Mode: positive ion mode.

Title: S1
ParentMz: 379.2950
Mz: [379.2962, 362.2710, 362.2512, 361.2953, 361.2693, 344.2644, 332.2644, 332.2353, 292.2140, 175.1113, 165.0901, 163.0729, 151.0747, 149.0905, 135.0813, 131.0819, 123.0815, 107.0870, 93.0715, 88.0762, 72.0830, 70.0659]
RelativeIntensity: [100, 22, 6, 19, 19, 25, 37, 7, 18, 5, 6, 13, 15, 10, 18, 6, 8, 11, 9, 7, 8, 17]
Mass differences fit NH3 to 362.2710. Fragments with one fitting formula: 135.0813 C9H11O+, 123.0815 C8H11O+, 88.0762 C4H10NO+, 70.0659 C4H8N+. Often a marker: 70.0659 (proline immonium); isomers are possible. No formula scored well. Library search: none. RT = 23.6 min

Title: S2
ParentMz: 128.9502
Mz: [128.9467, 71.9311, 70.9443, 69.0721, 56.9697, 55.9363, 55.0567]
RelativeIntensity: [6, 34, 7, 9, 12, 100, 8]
Reads as inorganic or metal-containing ion. RT = 23.4 min

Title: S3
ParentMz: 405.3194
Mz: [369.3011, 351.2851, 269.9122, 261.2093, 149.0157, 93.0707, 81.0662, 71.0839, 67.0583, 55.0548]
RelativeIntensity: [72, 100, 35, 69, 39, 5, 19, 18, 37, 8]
Best ion formula, uncertain: C22H45O6+. This ion alone may not settle the call. Some main peaks are unassigned, so the spectrum may be mixed. RT = 23.8 min

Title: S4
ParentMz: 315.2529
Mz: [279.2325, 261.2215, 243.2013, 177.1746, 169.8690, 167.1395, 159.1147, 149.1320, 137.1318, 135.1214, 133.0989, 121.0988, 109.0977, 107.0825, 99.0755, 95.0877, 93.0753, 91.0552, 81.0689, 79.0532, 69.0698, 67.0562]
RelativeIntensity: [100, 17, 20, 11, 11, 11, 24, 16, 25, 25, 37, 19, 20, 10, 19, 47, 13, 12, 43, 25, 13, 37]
The ion is C18H35O4+. A better scan would help confirm this. Some main peaks are unassigned, so the spectrum may be mixed. RT = 23.4 min

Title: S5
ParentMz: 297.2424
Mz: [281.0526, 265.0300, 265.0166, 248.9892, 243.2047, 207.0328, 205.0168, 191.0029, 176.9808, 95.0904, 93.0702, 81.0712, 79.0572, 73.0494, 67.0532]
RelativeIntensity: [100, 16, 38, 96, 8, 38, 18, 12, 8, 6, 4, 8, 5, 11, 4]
Reads as siloxane background ion. RT = 23.4 min

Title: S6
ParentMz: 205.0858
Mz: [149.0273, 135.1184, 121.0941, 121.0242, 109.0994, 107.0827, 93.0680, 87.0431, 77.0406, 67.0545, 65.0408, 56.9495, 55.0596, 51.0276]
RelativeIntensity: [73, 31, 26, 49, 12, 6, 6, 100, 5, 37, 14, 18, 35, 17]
Best ion formula, uncertain: C12H13O3+. Some main peaks are unassigned, so the spectrum may be mixed. RT = 23.3 min

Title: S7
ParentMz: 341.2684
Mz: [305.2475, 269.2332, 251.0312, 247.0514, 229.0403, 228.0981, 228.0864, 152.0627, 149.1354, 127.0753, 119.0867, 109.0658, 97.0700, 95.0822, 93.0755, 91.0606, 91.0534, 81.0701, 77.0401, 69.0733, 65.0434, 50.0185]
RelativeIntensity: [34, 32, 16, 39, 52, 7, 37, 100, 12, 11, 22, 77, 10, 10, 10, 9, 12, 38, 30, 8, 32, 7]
Best ion formula, uncertain: C20H37O4+. RT = 23.3 min

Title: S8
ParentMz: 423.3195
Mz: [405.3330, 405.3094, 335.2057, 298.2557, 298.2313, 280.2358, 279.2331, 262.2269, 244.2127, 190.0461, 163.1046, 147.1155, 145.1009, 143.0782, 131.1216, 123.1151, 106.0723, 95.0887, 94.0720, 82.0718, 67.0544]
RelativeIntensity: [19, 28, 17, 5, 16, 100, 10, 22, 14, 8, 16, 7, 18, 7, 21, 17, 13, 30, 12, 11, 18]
Mass differences fit H2O to 405.3094. Fragments with one fitting formula: 67.0544 C5H7+. No formula scored well. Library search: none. RT = 23.2 min

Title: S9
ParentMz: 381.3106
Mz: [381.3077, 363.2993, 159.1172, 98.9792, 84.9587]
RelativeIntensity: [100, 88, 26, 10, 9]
annotation: [null, "C22H39N2O2+ loss of H2O", "C12H15+", null, null]
Best ion formula, uncertain: C22H41N2O3+. RT = 23.8 min

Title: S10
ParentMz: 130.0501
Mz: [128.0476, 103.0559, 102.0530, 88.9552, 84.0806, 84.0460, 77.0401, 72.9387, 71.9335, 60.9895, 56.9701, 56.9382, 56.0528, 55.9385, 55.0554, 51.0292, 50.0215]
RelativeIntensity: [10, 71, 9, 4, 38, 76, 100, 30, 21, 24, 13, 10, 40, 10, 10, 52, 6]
The ion is C5H8NO3+. RT = 23.5 min

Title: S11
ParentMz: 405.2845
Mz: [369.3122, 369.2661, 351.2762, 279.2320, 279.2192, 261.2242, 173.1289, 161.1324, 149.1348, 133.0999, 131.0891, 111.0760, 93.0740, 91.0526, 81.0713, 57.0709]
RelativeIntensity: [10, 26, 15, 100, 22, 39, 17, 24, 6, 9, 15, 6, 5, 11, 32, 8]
Mass differences fit 2 H2O to 369.2661. Fragments with one fitting formula: 161.1324 C12H17+, 57.0709 C4H9+. No formula scored well. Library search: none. RT = 23.8 min

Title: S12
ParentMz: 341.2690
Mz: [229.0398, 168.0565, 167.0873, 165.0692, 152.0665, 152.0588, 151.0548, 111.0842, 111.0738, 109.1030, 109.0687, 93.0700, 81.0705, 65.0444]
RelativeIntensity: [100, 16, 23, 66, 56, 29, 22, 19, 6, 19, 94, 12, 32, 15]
Fragments with one fitting formula: 93.0700 C7H9+, 81.0705 C6H9+. No formula scored well. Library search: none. RT = 23.7 min

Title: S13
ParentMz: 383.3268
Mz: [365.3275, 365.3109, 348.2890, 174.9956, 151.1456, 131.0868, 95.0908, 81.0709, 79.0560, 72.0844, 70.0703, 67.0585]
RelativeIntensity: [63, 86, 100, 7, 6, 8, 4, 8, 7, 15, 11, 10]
The ion is C22H43N2O3+. A better scan would help confirm this. RT = 23.1 min

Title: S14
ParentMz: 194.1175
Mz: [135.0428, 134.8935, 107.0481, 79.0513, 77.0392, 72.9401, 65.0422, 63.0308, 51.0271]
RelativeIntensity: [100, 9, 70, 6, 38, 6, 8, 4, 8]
Best ion formula, uncertain: C11H16NO2+. The call may need more than this one scan. RT = 23.3 min

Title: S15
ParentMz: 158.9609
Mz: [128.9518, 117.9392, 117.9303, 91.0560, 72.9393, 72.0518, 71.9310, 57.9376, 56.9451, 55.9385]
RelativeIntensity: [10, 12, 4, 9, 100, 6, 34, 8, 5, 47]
Reads as inorganic or metal-containing ion. RT = 23.3 min

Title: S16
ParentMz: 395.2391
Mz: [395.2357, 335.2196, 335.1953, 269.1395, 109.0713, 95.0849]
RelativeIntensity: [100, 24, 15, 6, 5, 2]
Mass differences fit C2H4O2 to 335.2196. Ranked ion formulas (unconfirmed): C17H35N2O8+, score 0.13. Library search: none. RT = 23.6 min

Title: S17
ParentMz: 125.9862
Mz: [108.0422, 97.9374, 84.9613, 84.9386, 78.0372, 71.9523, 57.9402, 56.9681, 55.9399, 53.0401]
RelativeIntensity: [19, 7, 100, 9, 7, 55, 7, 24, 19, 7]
Reads as inorganic or metal-containing ion. RT = 23.5 min

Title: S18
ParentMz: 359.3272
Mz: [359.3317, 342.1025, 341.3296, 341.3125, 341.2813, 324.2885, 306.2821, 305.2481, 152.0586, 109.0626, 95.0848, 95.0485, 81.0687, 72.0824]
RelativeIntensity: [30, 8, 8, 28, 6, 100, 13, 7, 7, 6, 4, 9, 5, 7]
Ranked ion formulas (unconfirmed): C20H43N2O3+, score 0.24. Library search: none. RT = 23.4 min

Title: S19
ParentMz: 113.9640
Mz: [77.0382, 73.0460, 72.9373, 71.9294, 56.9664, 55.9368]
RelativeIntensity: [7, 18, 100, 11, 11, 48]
Reads as inorganic or metal-containing ion. RT = 23.3 min

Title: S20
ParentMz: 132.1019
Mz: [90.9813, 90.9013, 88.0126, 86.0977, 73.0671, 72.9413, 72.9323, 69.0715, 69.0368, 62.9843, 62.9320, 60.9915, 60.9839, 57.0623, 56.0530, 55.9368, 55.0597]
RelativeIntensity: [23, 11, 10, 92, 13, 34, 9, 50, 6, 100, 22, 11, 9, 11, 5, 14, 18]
Ion C6H14NO2+, likely [M+H]+ of C6H13NO2; structure open. Some main peaks are unassigned, so the spectrum may be mixed. RT = 23.3 min

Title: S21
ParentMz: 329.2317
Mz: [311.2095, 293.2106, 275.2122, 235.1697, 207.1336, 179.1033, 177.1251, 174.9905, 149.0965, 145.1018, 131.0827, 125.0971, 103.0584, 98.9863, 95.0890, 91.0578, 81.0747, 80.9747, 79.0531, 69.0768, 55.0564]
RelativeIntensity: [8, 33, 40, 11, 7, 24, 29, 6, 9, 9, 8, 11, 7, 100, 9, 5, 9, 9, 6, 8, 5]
Best ion formula, uncertain: C18H33O5+. The call may need more than this one scan. Some main peaks are unassigned, so the spectrum may be mixed. RT = 23.4 min

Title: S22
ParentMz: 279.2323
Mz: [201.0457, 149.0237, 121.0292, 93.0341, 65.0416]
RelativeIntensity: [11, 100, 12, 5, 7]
The ion is C18H31O2+. May be an in-source fragment. Some main peaks are unassigned, so the spectrum may be mixed. RT = 23.9 min

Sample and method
Source given for the study: vinegar
Mass spectrometer: Agilent 5977B,  TripleTOF5600
Run details: material: commercial vinegar
Data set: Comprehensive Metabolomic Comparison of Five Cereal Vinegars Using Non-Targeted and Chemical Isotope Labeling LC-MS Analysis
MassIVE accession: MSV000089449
